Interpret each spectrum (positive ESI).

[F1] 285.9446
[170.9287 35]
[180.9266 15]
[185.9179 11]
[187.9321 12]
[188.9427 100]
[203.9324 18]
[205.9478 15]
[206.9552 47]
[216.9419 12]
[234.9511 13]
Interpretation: Reads as inorganic or metal-containing ion. A better scan would help confirm this. Estimated probability 0.78. RT 0.1 min.

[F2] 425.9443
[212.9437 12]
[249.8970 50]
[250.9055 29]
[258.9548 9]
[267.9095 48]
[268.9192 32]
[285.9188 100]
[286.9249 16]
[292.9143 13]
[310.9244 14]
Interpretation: Reads as inorganic or metal-containing ion. Estimated probability 0.80. RT 0.1 min.

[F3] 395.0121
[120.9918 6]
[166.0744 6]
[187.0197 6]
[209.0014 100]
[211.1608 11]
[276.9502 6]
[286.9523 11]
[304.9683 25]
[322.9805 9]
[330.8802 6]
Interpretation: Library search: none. Formula candidates: C17H12N2NaO4S2+ (score 0.13, explains 80%). RT 0.1 min.

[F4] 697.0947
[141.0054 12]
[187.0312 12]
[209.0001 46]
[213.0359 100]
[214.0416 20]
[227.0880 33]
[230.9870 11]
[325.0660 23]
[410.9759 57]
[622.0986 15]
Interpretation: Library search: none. No confident formula. RT 0.4 min.

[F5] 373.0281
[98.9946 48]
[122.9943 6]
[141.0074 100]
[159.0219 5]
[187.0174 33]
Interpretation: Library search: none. Formula candidates: C6H16N4NaO9P2+ (score 0.15, explains 95%). RT 0.6 min.

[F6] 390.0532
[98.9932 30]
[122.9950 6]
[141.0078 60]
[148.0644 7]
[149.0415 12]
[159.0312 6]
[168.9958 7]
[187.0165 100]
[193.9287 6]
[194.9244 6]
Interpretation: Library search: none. Formula candidates: C14H17ClN3O6S+ (score 0.11, explains 87%). RT 0.8 min.

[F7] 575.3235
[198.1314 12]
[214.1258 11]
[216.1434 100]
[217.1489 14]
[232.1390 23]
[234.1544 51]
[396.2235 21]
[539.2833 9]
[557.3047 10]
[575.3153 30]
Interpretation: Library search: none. Formula candidates: C30H47N4O5S+ (score 0.14, explains 92%). RT 1.0 min.

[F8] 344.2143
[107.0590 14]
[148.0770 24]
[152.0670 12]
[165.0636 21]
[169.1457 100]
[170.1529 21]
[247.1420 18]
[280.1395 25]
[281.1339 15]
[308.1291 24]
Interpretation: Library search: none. No confident formula. RT 4.6 min.

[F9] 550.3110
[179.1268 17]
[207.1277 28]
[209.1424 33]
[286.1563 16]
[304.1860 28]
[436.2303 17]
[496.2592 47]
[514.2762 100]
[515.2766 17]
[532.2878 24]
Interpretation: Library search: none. No confident formula. Mass differences fit H2O + NH3 to 515.2766. RT 4.9 min.

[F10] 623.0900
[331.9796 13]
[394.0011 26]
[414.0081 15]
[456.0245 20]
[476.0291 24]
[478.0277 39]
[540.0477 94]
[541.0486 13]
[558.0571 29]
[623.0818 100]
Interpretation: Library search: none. Formula candidates: C18H29N2O18P2+ (score 0.19, explains 100%). RT 5.5 min.

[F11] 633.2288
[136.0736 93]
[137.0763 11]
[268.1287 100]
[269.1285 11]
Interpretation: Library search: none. No confident formula. RT 6.2 min.

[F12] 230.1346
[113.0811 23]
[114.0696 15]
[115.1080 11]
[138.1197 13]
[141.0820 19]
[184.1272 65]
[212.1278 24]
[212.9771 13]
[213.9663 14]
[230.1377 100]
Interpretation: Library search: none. No confident formula. Mass differences fit CH2O2 to 184.1272. RT 7.6 min.

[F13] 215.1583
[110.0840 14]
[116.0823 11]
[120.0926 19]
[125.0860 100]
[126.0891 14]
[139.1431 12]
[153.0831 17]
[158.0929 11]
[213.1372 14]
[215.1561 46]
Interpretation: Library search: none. No confident formula. RT 8.3 min.

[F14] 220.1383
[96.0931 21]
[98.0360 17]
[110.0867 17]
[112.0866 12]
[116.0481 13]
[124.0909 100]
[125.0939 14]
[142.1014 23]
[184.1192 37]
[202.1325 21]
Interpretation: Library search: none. No confident formula. RT 8.4 min.

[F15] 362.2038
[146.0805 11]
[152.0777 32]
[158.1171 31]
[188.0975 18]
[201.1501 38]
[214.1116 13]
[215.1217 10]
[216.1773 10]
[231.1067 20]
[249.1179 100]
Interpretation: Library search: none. No confident formula. Low-mass fragments fit 146.0805 C6H12NO3+. RT 9.2 min.

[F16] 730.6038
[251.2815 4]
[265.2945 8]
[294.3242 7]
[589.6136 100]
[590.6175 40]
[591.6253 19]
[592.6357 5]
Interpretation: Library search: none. Formula candidates: C42H85NO6P+ (score 0.09, explains 63%). RT 11.0 min.

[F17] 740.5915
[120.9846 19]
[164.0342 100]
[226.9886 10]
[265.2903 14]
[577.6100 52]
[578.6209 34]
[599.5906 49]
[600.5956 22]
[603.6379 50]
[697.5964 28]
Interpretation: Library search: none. Formula candidates: C43H83NO6P+ (score 0.13, explains 90%). RT 14.3 min.

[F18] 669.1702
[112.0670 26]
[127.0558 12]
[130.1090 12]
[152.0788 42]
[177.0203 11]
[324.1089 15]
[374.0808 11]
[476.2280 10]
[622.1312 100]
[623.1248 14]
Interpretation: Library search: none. No confident formula. Mass differences fit C2H6O to 623.1248. RT 16.1 min.

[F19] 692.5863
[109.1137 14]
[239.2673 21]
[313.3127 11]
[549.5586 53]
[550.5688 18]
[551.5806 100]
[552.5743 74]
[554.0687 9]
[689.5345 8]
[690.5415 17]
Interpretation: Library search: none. Formula candidates: C42H78NO6+ (score 0.22, explains 66%). RT 19.7 min.

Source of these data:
Organism listed for the study: Colostethus panamansis
MS platform: maXis
Sample: extract: ethyl acetate; setting: dorsal skin; medium: R2A broth
Title: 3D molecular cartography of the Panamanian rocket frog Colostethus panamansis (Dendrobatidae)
